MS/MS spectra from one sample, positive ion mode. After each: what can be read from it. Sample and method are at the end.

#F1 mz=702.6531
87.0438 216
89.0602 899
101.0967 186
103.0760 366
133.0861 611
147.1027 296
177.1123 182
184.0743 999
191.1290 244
Low-mass fragments fit 89.0602 C4H9O2+, 87.0438 C4H7O2+. The spectrum may be mixed. Eluted at 5.0 min. Collision energy 20.

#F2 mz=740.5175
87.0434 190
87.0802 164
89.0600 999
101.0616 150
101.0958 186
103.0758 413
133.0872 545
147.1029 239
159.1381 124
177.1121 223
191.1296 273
Low-mass fragments fit 101.0616 C5H9O2+, 89.0600 C4H9O2+, 87.0434 C4H7O2+. Candidate ion formulas, none certain: C37H74NO13+ 0.48. The spectrum may be mixed. Eluted at 5.0 min. Collision energy 20.

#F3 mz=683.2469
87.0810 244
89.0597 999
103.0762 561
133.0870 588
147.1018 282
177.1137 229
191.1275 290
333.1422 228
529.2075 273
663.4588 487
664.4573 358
Low-mass fragments fit 89.0597 C4H9O2+. Candidate ion formulas, none certain: C39H39O11+ 0.12. Eluted at 5.0 min. Collision energy 20.

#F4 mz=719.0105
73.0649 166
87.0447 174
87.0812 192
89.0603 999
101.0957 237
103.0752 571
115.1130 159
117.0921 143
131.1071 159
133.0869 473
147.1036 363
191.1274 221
Low-mass fragments fit 89.0603 C4H9O2+, 87.0447 C4H7O2+. The spectrum may be mixed. Eluted at 5.0 min. Collision energy 20.

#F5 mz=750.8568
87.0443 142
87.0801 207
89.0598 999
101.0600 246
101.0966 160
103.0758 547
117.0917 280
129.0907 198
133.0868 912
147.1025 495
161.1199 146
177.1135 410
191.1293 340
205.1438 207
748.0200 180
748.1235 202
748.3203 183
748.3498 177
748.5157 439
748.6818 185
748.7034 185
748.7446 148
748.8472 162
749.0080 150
Low-mass fragments fit 89.0598 C4H9O2+, 87.0443 C4H7O2+. The spectrum may be mixed. Eluted at 5.0 min. Collision energy 20.

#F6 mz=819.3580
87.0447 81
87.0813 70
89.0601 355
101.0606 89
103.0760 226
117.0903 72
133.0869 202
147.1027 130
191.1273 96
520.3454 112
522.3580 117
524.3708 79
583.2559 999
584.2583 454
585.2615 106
Low-mass fragments fit 89.0601 C4H9O2+, 87.0447 C4H7O2+. The spectrum may be mixed. Eluted at 5.0 min. Collision energy 20.

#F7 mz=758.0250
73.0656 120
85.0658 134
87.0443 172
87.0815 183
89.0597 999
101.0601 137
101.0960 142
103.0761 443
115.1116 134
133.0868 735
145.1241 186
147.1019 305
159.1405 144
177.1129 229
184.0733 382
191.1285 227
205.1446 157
Low-mass fragments fit 89.0597 C4H9O2+, 87.0443 C4H7O2+. The spectrum may be mixed. Eluted at 5.0 min. Collision energy 20.

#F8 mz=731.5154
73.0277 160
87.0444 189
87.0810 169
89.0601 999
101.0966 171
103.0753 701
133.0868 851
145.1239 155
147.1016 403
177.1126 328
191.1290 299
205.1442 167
Low-mass fragments fit 89.0601 C4H9O2+, 87.0444 C4H7O2+, 73.0277 C3H5O2+. Candidate ion formulas, none certain: C36H75O14+ 0.44; C43H71O9+ 0.12. The spectrum may be mixed. Eluted at 5.0 min. Collision energy 20.

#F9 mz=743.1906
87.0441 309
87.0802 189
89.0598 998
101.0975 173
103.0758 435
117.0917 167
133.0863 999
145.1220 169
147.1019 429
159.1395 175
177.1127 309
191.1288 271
Low-mass fragments fit 89.0598 C4H9O2+, 87.0441 C4H7O2+. Candidate ion formulas, none certain: C28H39O23+ 0.24. The spectrum may be mixed. Eluted at 5.0 min. Collision energy 20.

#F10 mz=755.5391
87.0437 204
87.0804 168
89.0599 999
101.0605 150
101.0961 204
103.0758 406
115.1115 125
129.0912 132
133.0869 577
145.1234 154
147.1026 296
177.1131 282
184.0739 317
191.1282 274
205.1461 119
Low-mass fragments fit 89.0599 C4H9O2+, 87.0437 C4H7O2+. The spectrum may be mixed. Eluted at 5.1 min. Collision energy 20.

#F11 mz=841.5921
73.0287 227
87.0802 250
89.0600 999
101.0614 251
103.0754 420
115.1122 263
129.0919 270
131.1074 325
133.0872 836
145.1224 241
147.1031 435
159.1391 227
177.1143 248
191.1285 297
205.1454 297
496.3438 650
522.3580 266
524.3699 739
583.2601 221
Low-mass fragments fit 89.0600 C4H9O2+, 73.0287 C3H5O2+. The spectrum may be mixed. Eluted at 5.1 min. Collision energy 20.

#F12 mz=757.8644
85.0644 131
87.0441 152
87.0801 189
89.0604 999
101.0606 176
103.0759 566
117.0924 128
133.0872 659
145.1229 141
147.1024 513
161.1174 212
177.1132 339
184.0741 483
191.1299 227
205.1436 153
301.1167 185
Low-mass fragments fit 89.0604 C4H9O2+, 87.0441 C4H7O2+. The spectrum may be mixed. Eluted at 5.1 min. Collision energy 20.

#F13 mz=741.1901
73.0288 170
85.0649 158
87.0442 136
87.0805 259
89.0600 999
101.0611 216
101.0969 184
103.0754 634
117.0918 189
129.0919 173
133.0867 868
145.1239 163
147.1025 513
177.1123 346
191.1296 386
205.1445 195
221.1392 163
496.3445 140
Low-mass fragments fit 89.0600 C4H9O2+, 87.0442 C4H7O2+, 73.0288 C3H5O2+. Candidate ion formulas, none certain: C32H37O20+ 0.43; C25H41O25+ 0.30. The spectrum may be mixed. Eluted at 5.1 min. Collision energy 20.

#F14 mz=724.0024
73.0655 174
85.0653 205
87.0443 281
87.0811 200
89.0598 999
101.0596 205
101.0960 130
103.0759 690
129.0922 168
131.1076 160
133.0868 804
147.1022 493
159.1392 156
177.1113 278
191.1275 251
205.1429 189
Low-mass fragments fit 89.0598 C4H9O2+, 87.0443 C4H7O2+. The spectrum may be mixed. Eluted at 5.2 min. Collision energy 20.

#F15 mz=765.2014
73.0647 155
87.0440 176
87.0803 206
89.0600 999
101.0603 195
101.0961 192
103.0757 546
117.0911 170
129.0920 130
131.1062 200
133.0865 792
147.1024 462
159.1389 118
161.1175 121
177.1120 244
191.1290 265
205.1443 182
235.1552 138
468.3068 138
Low-mass fragments fit 89.0600 C4H9O2+, 87.0440 C4H7O2+. The spectrum may be mixed. Eluted at 5.2 min. Collision energy 20.

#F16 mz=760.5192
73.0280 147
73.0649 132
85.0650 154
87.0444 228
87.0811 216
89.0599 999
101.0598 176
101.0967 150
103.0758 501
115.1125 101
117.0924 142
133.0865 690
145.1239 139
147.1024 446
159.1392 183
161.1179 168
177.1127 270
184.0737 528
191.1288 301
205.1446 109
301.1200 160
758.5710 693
Low-mass fragments fit 89.0599 C4H9O2+, 87.0444 C4H7O2+, 73.0280 C3H5O2+. The spectrum may be mixed. Eluted at 5.2 min. Collision energy 20.

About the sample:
Organism: Homo sapiens
Acquired on: Bruker Impact II QqTOF
Study design: Serum metabolomics of adults with NAFLD-related cirrhosis, grouped as compensated or decompensated at baseline. The study asks whether serum metabolic signatures support gut microbial signatures of hepatic decompensation.
Clinical group: compensated NAFLD-related cirrhosis
Method: HILIC; SeQuant ZIC-pHILIC Column; Bruker Impact II QqTOF
Material: serum
Sample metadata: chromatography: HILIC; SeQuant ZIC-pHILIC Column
Project: Cirrhosis-related metabolomics study
